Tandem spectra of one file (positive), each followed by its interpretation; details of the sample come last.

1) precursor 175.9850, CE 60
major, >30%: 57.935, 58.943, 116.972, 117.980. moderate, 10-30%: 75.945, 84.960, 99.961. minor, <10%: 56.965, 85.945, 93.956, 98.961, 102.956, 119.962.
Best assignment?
Reads as inorganic or metal-containing ion. (p = 0.80). RT = 6.4 min

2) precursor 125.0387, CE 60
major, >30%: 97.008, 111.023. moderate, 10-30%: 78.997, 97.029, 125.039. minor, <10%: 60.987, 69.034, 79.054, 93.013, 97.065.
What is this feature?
Reads as aluminium adduct ion (AlC2H10O4+). (p = 0.86). RT = 6.4 min

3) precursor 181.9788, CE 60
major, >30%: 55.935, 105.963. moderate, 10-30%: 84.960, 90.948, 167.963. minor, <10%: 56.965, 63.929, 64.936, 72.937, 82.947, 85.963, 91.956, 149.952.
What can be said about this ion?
Reads as inorganic or metal-containing ion. (p = 0.80). RT = 6.4 min

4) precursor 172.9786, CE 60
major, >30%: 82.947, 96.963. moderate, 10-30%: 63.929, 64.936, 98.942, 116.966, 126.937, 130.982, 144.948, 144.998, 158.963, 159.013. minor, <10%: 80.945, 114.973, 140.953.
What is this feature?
Reads as inorganic or metal-containing ion. (p = 0.80). RT = 6.5 min

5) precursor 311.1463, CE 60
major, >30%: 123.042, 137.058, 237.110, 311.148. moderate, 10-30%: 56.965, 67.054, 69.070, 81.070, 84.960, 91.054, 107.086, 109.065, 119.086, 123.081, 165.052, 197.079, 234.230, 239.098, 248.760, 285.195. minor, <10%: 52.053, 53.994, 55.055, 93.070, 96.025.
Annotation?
Likely formula C14H24O6 ([M+Na]+, ion C14H24NaO6+). This scan alone may not settle the call. (p = 0.72). RT = 6.5 min

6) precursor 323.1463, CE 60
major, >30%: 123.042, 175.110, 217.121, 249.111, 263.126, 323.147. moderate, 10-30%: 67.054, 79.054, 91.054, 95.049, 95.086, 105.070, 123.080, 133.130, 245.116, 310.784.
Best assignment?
Mass differences fit C2H4O2 to 263.126. Likely formula C15H24O6 ([M+Na]+, ion C15H24NaO6+). (p = 0.78). RT = 6.5 min

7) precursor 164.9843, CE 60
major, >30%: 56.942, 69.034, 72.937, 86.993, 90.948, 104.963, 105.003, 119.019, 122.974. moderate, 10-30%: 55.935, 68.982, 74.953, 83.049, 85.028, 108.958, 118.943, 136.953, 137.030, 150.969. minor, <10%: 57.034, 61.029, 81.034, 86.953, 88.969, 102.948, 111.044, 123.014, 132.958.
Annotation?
Reads as inorganic or metal-containing ion. (p = 0.80). RT = 6.5 min

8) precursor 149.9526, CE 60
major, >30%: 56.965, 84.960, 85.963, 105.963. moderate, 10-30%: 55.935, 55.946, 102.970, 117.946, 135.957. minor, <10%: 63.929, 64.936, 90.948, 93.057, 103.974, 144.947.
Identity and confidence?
Reads as inorganic or metal-containing ion. (p = 0.80). RT = 6.5 min

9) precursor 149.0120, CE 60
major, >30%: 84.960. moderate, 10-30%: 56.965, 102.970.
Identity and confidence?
Reads as calcium adduct ion (CaC3H9O4+). (p = 0.96). RT = 6.5 min

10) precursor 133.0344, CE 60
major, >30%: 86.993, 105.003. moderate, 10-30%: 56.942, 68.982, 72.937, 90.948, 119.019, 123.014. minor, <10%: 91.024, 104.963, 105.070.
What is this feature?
Reads as magnesium adduct ion (MgC3H9O4+). (p = 0.97). RT = 6.5 min

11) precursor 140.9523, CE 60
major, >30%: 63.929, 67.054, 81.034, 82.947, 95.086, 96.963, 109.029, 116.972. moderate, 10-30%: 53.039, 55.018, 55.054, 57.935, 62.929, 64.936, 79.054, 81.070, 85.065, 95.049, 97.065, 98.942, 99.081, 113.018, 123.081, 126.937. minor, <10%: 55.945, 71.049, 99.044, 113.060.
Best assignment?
Mass differences fit C2H2O to 98.942, CO2 to 96.963. Formula: undetermined. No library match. RT = 6.5 min

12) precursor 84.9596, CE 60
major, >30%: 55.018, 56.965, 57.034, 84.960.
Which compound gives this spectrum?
Mass differences fit CO to 56.965. Formula: undetermined. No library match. The spectrum may be mixed. RT = 6.5 min

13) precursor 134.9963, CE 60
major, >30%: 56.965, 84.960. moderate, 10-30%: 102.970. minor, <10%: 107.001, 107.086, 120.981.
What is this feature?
Reads as calcium adduct ion (CaC2H7O4+). (p = 0.78). RT = 6.5 min

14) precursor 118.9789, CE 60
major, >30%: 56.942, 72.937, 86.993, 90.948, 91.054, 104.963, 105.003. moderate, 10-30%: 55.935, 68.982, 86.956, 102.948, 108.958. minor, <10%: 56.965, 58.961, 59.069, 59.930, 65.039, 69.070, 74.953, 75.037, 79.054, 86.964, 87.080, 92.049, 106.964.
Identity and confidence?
Reads as inorganic or metal-containing ion. (p = 0.80). RT = 6.5 min

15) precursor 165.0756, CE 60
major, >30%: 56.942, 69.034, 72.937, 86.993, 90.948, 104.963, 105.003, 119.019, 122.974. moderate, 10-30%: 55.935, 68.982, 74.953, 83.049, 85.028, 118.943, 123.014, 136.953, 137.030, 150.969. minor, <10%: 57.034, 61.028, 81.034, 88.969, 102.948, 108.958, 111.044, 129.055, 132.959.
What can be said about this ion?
Main product ions: 85.028 C4H5O2+, 83.049 C5H7O+, 69.034 C4H5O+, 57.034 C3H5O+. Likely formula C6H12O5 ([M+H]+, ion C6H13O5+). Some main peaks are unassigned, so the spectrum may be mixed. The spectrum may be mixed. RT = 6.5 min

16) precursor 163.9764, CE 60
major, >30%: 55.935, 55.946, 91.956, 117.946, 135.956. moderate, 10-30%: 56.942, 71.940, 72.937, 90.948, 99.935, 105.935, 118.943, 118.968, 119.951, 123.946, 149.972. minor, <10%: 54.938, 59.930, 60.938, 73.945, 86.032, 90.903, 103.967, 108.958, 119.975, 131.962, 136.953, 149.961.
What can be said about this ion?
Reads as inorganic or metal-containing ion. (p = 0.80). RT = 6.5 min

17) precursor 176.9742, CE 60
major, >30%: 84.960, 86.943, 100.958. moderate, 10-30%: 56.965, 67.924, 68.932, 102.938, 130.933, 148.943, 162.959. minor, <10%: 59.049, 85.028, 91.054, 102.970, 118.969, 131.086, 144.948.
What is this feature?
Reads as inorganic or metal-containing ion. (p = 0.80). RT = 6.5 min

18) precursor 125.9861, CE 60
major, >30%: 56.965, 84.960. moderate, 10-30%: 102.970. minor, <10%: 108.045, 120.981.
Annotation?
Reads as calcium adduct ion (CaC3H4NO2+). (p = 0.65). RT = 6.5 min

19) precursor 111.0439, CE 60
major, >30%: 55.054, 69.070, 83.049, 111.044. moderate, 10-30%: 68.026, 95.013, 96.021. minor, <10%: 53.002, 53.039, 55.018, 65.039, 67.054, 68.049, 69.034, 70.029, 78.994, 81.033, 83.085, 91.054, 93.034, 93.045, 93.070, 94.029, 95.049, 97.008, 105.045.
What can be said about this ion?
Mass differences fit CO to 83.049, C2H2O to 69.034, CO2 to 67.054, CH2O2 to 65.039. Likely formula C6H6O2 ([M+H]+, ion C6H7O2+). (p = 0.84). RT = 6.6 min.
Possible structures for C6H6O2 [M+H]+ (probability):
  2-Acetylfuran, CC(=O)c1ccco1 (0.06)
  Hydroquinone, Oc1ccc(O)cc1 (0.06)
  Resorcinol, Oc1cccc(O)c1 (0.06)
  Catechol, Oc1ccccc1O (0.04)
  none of these (0.78)

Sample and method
Organism: Cormus domestica
Instrument: Thermo Q Exactive Orbitrap
Material: fruit
Method: positive mode, data-dependent top5 MS2
Extract: ethanol:water 4:1
Time: T2 (ripening stage 2)
Sample: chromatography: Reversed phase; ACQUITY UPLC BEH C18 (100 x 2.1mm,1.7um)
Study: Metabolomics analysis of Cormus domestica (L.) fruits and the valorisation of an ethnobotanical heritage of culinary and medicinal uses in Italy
